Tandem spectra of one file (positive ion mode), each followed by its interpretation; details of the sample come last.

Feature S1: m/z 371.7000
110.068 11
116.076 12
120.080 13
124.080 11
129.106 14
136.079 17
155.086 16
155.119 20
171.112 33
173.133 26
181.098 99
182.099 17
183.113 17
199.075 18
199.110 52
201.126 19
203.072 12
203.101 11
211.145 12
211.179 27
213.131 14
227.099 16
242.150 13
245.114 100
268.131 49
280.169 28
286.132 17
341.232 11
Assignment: By mass alone: 155.119 C8H15N2O+, 155.086 C12H11+. RT 2.8 min.

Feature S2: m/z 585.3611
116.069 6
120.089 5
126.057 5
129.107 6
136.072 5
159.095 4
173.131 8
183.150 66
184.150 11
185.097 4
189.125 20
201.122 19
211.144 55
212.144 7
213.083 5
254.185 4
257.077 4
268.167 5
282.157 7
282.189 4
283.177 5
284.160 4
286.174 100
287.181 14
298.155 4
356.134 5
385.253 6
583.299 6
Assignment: Ion formula probably C27H49N6O8+. Another ion of the same compound would help confirm this. Confidence 0.55. RT 3.3 min.
Fragment ions: 356.134 C16H22NO8+; 298.155 C17H20N3O2+; 284.160 C13H22N3O4+; 254.185 C13H24N3O2+; 213.083 C4H13N4O6+; 212.144 C15H18N+; 211.144 C11H19N2O2+; 201.122 C9H17N2O3+; 185.097 C13H13O+; 183.150 C10H19N2O+; 173.131 C13H17+; 136.072 C3H10N3O3+

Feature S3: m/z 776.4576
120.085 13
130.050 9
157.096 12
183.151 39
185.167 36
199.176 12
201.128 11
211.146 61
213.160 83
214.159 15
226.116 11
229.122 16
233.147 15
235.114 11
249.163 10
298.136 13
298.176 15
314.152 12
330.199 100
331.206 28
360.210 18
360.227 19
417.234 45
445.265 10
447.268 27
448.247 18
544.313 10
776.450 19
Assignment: By mass alone: 130.050 C5H8NO3+. RT 3.5 min.

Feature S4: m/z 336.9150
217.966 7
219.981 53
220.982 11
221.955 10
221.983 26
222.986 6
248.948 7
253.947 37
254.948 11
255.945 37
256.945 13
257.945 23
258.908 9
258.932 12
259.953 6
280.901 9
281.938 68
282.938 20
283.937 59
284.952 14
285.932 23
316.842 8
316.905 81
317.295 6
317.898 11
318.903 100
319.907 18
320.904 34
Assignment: Reads as inorganic or metal-containing ion. Confidence 0.80. RT 5.8 min.

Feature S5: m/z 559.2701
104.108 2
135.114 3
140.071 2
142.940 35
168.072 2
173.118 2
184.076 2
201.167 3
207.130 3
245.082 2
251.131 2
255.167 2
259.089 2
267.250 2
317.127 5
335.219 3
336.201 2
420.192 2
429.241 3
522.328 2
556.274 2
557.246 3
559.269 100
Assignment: By mass alone: 140.071 C7H10NO2+, 104.108 C5H14NO+. RT 5.3 min.

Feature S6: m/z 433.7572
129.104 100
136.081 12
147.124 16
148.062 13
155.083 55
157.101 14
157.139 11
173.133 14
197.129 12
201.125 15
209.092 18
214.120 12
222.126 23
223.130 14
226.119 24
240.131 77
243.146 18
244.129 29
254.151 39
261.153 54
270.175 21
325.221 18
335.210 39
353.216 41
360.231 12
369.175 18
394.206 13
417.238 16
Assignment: By mass alone: 173.133 C13H17+, 157.101 C12H13+, 147.124 C5H15N4O+. RT 2.7 min.

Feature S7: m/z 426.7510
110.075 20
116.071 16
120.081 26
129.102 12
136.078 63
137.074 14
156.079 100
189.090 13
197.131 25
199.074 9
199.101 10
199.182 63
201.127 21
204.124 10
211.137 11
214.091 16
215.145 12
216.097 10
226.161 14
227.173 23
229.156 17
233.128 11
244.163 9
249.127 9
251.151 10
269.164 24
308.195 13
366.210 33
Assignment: By mass alone: 120.081 C8H10N+, 116.071 C5H10NO2+. Possible markers: 120.081 (phenylalanine immonium). RT 3.2 min.

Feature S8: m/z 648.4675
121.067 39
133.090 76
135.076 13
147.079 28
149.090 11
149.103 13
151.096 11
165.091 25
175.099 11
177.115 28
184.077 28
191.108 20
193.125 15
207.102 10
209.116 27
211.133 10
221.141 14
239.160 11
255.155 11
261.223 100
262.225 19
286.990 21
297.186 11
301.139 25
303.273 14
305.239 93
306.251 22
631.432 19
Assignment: Composition C34H66NO10+; not identified further. This scan alone may not settle the call. Confidence 0.94. RT 6.7 min.
Fragment ions: 297.186 C20H25O2+; 261.223 C18H29O+; 211.133 C12H19O3+; 209.116 C12H17O3+; 207.102 C12H15O3+; 191.108 C12H15O2+; 184.077 C12H10NO+; 165.091 C10H13O2+; 151.096 C6H15O4+

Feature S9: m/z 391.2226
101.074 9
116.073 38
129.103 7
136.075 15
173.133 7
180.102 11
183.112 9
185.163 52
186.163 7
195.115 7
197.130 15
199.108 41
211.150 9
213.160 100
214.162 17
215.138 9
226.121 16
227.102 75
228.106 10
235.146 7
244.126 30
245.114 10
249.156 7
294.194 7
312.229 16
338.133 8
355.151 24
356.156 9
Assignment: By mass alone: 173.133 C13H17+. RT 3.0 min.

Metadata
Source given for the study: animalia
MS platform: maXis
Preparation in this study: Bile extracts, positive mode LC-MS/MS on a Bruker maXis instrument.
Method: positive mode LC-MS/MS, maXis
Material: bile
Dataset: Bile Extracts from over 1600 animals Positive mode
Keywords: Bile Acids, Animals, Bile Salts
MassIVE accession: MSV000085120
